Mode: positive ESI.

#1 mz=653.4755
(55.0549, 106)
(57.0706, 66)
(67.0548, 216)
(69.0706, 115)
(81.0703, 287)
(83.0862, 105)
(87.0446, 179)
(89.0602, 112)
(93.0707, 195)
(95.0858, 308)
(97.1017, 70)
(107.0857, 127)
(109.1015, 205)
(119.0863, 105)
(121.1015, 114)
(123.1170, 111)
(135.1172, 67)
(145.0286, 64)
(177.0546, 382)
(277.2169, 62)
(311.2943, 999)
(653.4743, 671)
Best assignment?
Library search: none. No confident formula. Low-mass fragments fit 135.1172 C10H15+, 123.1170 C9H15+, 119.0863 C9H11+, 109.1015 C8H13+, 107.0857 C8H11+, 97.1017 C7H13+, 95.0858 C7H11+, 93.0707 C7H9+, 89.0602 C4H9O2+, 87.0446 C4H7O2+, 83.0862 C6H11+, 81.0703 C6H9+, 69.0706 C5H9+, 67.0548 C5H7+, 57.0706 C4H9+, 55.0549 C4H7+. Retention time: 512 s.

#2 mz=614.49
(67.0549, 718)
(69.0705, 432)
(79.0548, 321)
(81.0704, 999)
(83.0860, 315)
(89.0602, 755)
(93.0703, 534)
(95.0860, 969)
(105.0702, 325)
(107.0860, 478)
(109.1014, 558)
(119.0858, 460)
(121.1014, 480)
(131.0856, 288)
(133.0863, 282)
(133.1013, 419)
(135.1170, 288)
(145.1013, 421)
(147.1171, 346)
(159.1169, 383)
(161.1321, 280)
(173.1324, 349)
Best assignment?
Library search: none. No confident formula. Low-mass fragments fit 173.1324 C13H17+, 161.1321 C12H17+, 159.1169 C12H15+, 147.1171 C11H15+, 145.1013 C11H13+, 135.1170 C10H15+, 133.1013 C10H13+, 133.0863 C6H13O3+, 131.0856 C10H11+, 119.0858 C9H11+, 109.1014 C8H13+, 107.0860 C8H11+, 105.0702 C8H9+, 95.0860 C7H11+, 93.0703 C7H9+, 89.0602 C4H9O2+, 83.0860 C6H11+, 81.0704 C6H9+, 79.0548 C6H7+, 69.0705 C5H9+, 67.0549 C5H7+. Often a marker: 133.0863 (polyethylene glycol unit), 89.0602 (polyethylene glycol unit); isomers are possible. Retention time: 512 s.

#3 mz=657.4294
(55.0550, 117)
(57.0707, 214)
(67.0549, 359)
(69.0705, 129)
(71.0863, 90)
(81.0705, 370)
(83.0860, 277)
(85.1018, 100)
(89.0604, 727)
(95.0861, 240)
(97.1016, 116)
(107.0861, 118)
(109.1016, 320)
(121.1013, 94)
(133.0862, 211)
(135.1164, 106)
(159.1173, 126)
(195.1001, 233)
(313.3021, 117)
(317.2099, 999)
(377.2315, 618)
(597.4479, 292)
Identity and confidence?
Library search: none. No confident formula. Low-mass fragments fit 159.1173 C12H15+, 135.1164 C10H15+, 133.0862 C6H13O3+, 109.1016 C8H13+, 107.0861 C8H11+, 97.1016 C7H13+, 95.0861 C7H11+, 89.0604 C4H9O2+, 85.1018 C6H13+, 83.0860 C6H11+, 81.0705 C6H9+, 71.0863 C5H11+, 69.0705 C5H9+, 67.0549 C5H7+, 57.0707 C4H9+, 55.0550 C4H7+. Often a marker: 133.0862 (polyethylene glycol unit), 89.0604 (polyethylene glycol unit); isomers are possible. Retention time: 513 s.

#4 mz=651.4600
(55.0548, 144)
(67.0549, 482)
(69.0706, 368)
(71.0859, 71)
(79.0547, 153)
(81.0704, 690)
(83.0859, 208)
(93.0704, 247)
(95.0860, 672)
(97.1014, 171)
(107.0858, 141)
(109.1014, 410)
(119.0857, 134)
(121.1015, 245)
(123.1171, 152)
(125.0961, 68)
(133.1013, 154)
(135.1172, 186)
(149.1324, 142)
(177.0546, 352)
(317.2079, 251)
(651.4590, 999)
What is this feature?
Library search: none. No confident formula. Low-mass fragments fit 149.1324 C11H17+, 135.1172 C10H15+, 133.1013 C10H13+, 125.0961 C8H13O+, 123.1171 C9H15+, 119.0857 C9H11+, 109.1014 C8H13+, 107.0858 C8H11+, 97.1014 C7H13+, 95.0860 C7H11+, 93.0704 C7H9+, 83.0859 C6H11+, 81.0704 C6H9+, 79.0547 C6H7+, 71.0859 C5H11+, 69.0706 C5H9+, 67.0549 C5H7+, 55.0548 C4H7+. Retention time: 515 s.

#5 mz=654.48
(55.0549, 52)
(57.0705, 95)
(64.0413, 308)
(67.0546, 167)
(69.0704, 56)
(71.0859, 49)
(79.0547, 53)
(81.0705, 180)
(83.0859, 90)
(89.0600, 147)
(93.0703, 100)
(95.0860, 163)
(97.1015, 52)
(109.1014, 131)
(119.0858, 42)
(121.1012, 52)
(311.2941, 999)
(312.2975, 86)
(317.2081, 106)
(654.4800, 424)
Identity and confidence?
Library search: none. No confident formula. Low-mass fragments fit 109.1014 C8H13+, 97.1015 C7H13+, 95.0860 C7H11+, 93.0703 C7H9+, 89.0600 C4H9O2+, 83.0859 C6H11+, 81.0705 C6H9+, 79.0547 C6H7+, 69.0704 C5H9+, 67.0546 C5H7+, 57.0705 C4H9+, 55.0549 C4H7+. Retention time: 517 s.

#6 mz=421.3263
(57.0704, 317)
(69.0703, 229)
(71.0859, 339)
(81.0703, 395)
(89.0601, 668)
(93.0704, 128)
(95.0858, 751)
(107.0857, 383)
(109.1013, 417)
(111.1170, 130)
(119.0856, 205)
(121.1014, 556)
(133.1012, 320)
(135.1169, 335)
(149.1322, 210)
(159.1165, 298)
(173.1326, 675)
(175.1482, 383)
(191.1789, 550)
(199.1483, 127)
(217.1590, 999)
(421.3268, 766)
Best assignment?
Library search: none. No confident formula. Low-mass fragments fit 173.1326 C13H17+, 159.1165 C12H15+, 149.1322 C11H17+, 135.1169 C10H15+, 133.1012 C10H13+, 119.0856 C9H11+, 111.1170 C8H15+, 109.1013 C8H13+, 107.0857 C8H11+, 95.0858 C7H11+, 93.0704 C7H9+, 89.0601 C4H9O2+, 81.0703 C6H9+, 71.0859 C5H11+, 69.0703 C5H9+, 57.0704 C4H9+. Often a marker: 89.0601 (polyethylene glycol unit); isomers are possible. Retention time: 517 s.

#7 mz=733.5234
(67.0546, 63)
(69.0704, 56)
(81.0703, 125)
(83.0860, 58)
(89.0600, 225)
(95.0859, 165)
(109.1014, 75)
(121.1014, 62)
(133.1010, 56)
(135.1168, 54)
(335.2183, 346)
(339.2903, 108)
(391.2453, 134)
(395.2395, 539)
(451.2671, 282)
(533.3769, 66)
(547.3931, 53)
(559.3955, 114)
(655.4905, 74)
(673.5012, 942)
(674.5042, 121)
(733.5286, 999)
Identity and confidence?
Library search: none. No confident formula. Low-mass fragments fit 135.1168 C10H15+, 133.1010 C10H13+, 109.1014 C8H13+, 95.0859 C7H11+, 89.0600 C4H9O2+, 83.0860 C6H11+, 81.0703 C6H9+, 69.0704 C5H9+, 67.0546 C5H7+. Often a marker: 89.0600 (polyethylene glycol unit); isomers are possible. Retention time: 517 s.

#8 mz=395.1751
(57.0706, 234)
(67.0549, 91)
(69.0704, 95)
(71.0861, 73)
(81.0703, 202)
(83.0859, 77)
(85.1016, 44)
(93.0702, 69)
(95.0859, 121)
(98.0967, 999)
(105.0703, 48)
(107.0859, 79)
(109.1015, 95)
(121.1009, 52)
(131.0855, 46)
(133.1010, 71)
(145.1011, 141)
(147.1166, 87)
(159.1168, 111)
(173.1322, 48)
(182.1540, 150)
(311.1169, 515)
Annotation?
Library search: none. No confident formula. Low-mass fragments fit 159.1168 C12H15+, 147.1166 C11H15+, 145.1011 C11H13+, 133.1010 C10H13+, 109.1015 C8H13+, 107.0859 C8H11+, 98.0967 C6H12N+, 95.0859 C7H11+, 93.0702 C7H9+, 83.0859 C6H11+, 81.0703 C6H9+, 71.0861 C5H11+, 69.0704 C5H9+, 67.0549 C5H7+, 57.0706 C4H9+. Retention time: 517 s.

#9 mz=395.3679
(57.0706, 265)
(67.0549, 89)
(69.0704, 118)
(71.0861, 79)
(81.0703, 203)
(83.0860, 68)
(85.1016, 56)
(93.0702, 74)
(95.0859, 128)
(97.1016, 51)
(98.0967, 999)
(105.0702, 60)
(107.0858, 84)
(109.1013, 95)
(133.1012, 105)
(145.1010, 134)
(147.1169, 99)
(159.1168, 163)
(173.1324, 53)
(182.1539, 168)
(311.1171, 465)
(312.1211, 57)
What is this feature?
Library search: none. No confident formula. Low-mass fragments fit 173.1324 C13H17+, 159.1168 C12H15+, 147.1169 C11H15+, 145.1010 C11H13+, 133.1012 C10H13+, 109.1013 C8H13+, 107.0858 C8H11+, 105.0702 C8H9+, 98.0967 C6H12N+, 97.1016 C7H13+, 95.0859 C7H11+, 93.0702 C7H9+, 85.1016 C6H13+, 83.0860 C6H11+, 81.0703 C6H9+, 71.0861 C5H11+, 69.0704 C5H9+, 67.0549 C5H7+, 57.0706 C4H9+. Retention time: 518 s.

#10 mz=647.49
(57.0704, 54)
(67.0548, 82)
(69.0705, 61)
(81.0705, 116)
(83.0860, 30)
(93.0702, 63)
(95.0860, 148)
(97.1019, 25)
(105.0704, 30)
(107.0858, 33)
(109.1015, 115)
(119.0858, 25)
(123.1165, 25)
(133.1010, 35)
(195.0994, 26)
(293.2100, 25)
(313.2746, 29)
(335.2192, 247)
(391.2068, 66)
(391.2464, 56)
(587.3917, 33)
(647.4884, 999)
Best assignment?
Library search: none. No confident formula. Low-mass fragments fit 133.1010 C10H13+, 123.1165 C9H15+, 119.0858 C9H11+, 109.1015 C8H13+, 107.0858 C8H11+, 105.0704 C8H9+, 97.1019 C7H13+, 95.0860 C7H11+, 93.0702 C7H9+, 83.0860 C6H11+, 81.0705 C6H9+, 69.0705 C5H9+, 67.0548 C5H7+, 57.0704 C4H9+. Retention time: 520 s.

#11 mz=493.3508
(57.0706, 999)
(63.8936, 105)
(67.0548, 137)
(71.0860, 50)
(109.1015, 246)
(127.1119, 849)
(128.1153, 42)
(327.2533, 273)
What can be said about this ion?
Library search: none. No confident formula. Low-mass fragments fit 127.1119 C8H15O+, 109.1015 C8H13+, 71.0860 C5H11+, 67.0548 C5H7+, 57.0706 C4H9+. Retention time: 520 s.

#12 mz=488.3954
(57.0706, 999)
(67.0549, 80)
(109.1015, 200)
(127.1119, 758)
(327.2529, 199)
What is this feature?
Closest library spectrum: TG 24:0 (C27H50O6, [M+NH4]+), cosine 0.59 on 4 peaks; too weak to name it. No confident formula. Low-mass fragments fit 127.1119 C8H15O+, 109.1015 C8H13+, 67.0549 C5H7+, 57.0706 C4H9+. Retention time: 520 s.

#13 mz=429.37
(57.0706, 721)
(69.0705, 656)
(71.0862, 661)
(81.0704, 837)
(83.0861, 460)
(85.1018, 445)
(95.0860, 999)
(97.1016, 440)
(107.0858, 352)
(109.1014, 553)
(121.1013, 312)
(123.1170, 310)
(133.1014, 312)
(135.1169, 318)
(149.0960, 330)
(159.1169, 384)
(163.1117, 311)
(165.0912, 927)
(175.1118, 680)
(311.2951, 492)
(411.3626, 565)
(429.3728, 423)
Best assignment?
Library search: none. No confident formula. Low-mass fragments fit 159.1169 C12H15+, 135.1169 C10H15+, 133.1014 C10H13+, 123.1170 C9H15+, 109.1014 C8H13+, 107.0858 C8H11+, 97.1016 C7H13+, 95.0860 C7H11+, 85.1018 C6H13+, 83.0861 C6H11+, 81.0704 C6H9+, 71.0862 C5H11+, 69.0705 C5H9+, 57.0706 C4H9+. Retention time: 521 s.

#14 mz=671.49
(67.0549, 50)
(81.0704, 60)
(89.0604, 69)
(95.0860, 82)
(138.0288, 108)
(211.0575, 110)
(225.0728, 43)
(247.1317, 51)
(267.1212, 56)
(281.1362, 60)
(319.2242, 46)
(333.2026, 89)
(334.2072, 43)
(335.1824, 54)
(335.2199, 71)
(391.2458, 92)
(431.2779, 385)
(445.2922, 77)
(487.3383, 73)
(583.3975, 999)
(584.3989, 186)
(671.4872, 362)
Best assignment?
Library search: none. No confident formula. Low-mass fragments fit 95.0860 C7H11+, 89.0604 C4H9O2+, 81.0704 C6H9+, 67.0549 C5H7+. Retention time: 521 s.

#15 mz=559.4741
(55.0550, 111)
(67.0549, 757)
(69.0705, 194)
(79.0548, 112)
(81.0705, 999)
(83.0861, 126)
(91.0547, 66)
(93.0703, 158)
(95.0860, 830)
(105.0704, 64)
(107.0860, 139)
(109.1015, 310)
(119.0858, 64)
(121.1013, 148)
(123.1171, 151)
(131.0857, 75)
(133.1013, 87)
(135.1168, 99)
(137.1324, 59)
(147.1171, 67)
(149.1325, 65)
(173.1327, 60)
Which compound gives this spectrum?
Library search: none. No confident formula. Low-mass fragments fit 173.1327 C13H17+, 149.1325 C11H17+, 147.1171 C11H15+, 137.1324 C10H17+, 135.1168 C10H15+, 133.1013 C10H13+, 131.0857 C10H11+, 123.1171 C9H15+, 119.0858 C9H11+, 109.1015 C8H13+, 107.0860 C8H11+, 105.0704 C8H9+, 95.0860 C7H11+, 93.0703 C7H9+, 91.0547 C7H7+, 83.0861 C6H11+, 81.0705 C6H9+, 79.0548 C6H7+, 69.0705 C5H9+, 67.0549 C5H7+, 55.0550 C4H7+. Retention time: 522 s.

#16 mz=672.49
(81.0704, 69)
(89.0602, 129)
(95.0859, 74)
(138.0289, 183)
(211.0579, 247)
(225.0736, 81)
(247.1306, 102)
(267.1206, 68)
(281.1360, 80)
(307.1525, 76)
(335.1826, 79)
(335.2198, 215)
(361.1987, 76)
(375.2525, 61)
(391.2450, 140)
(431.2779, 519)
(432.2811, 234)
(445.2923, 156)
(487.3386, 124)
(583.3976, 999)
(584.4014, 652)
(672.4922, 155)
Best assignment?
Tentative composition C39H68NaO7+. What was isolated is the M+1 isotope of that ion. (p = 0.53). Retention time: 522 s.

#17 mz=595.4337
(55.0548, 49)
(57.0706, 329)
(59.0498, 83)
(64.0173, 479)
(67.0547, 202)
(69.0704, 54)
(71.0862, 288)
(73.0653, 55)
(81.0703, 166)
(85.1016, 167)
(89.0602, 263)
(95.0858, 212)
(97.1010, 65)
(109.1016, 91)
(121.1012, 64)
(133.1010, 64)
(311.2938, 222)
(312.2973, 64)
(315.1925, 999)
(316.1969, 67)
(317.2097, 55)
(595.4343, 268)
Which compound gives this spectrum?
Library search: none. No confident formula. Low-mass fragments fit 133.1010 C10H13+, 109.1016 C8H13+, 97.1010 C7H13+, 95.0858 C7H11+, 89.0602 C4H9O2+, 85.1016 C6H13+, 81.0703 C6H9+, 73.0653 C4H9O+, 71.0862 C5H11+, 69.0704 C5H9+, 67.0547 C5H7+, 59.0498 C3H7O+, 57.0706 C4H9+. Often a marker: 89.0602 (polyethylene glycol unit); isomers are possible. Retention time: 522 s.

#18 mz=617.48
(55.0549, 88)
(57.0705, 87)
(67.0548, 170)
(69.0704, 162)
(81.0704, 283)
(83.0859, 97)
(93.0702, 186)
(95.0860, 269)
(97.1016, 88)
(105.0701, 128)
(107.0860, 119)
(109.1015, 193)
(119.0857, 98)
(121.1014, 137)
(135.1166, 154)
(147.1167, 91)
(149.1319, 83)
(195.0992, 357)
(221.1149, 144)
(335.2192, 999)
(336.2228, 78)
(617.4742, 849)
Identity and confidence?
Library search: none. No confident formula. Low-mass fragments fit 147.1167 C11H15+, 135.1166 C10H15+, 119.0857 C9H11+, 109.1015 C8H13+, 107.0860 C8H11+, 105.0701 C8H9+, 97.1016 C7H13+, 95.0860 C7H11+, 93.0702 C7H9+, 83.0859 C6H11+, 81.0704 C6H9+, 69.0704 C5H9+, 67.0548 C5H7+, 57.0705 C4H9+, 55.0549 C4H7+. Retention time: 523 s.

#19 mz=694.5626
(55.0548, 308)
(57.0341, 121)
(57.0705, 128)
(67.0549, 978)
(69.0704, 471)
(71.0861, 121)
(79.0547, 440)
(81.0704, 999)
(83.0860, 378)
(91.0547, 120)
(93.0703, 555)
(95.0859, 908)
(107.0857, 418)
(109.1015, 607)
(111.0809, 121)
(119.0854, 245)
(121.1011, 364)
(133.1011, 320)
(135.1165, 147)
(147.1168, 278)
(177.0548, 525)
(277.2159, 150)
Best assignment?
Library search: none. No confident formula. Low-mass fragments fit 147.1168 C11H15+, 135.1165 C10H15+, 133.1011 C10H13+, 119.0854 C9H11+, 111.0809 C7H11O+, 109.1015 C8H13+, 107.0857 C8H11+, 95.0859 C7H11+, 93.0703 C7H9+, 91.0547 C7H7+, 83.0860 C6H11+, 81.0704 C6H9+, 79.0547 C6H7+, 71.0861 C5H11+, 69.0704 C5H9+, 67.0549 C5H7+, 57.0705 C4H9+, 57.0341 C3H5O+, 55.0548 C4H7+. Retention time: 523 s.

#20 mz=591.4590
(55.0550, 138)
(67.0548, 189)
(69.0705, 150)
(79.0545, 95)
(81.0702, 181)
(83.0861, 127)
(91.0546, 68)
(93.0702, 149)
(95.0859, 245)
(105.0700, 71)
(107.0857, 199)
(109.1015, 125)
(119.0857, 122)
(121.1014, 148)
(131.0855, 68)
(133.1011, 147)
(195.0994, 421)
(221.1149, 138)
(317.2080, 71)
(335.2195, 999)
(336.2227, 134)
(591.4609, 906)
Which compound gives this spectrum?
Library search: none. No confident formula. Low-mass fragments fit 133.1011 C10H13+, 131.0855 C10H11+, 119.0857 C9H11+, 109.1015 C8H13+, 107.0857 C8H11+, 105.0700 C8H9+, 95.0859 C7H11+, 93.0702 C7H9+, 91.0546 C7H7+, 83.0861 C6H11+, 81.0702 C6H9+, 79.0545 C6H7+, 69.0705 C5H9+, 67.0548 C5H7+, 55.0550 C4H7+. Retention time: 523 s.

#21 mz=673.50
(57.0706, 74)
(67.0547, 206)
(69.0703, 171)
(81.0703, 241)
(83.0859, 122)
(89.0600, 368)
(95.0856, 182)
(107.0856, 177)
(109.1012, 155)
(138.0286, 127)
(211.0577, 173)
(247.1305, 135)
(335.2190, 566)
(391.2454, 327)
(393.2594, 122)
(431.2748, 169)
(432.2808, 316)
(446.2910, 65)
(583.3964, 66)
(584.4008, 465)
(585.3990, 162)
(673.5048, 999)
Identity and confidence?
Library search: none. No confident formula. Low-mass fragments fit 109.1012 C8H13+, 107.0856 C8H11+, 95.0856 C7H11+, 89.0600 C4H9O2+, 83.0859 C6H11+, 81.0703 C6H9+, 69.0703 C5H9+, 67.0547 C5H7+, 57.0706 C4H9+. Often a marker: 89.0600 (polyethylene glycol unit); isomers are possible. Retention time: 523 s.

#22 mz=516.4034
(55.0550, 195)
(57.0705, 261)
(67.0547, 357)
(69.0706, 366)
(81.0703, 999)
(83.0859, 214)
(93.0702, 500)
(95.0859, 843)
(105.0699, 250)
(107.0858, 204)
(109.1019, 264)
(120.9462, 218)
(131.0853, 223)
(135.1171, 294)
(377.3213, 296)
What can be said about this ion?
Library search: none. No confident formula. Low-mass fragments fit 135.1171 C10H15+, 131.0853 C10H11+, 109.1019 C8H13+, 107.0858 C8H11+, 105.0699 C8H9+, 95.0859 C7H11+, 93.0702 C7H9+, 83.0859 C6H11+, 81.0703 C6H9+, 69.0706 C5H9+, 67.0547 C5H7+, 57.0705 C4H9+, 55.0550 C4H7+. Retention time: 523 s.

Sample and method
Source: Euphorbiaceae
Mass spectrometer: Q-Exactive Plus
Study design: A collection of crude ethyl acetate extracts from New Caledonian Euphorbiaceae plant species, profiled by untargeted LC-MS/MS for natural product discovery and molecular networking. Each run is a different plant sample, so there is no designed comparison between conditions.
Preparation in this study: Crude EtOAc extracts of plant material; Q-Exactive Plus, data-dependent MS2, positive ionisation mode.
Method: Q-Exactive Plus, ddMS2, positive mode
Material: plant crude extract
Setting: New Caledonia
Extract: ethyl acetate
Project: New Caledonian Euphorbiaceae part1
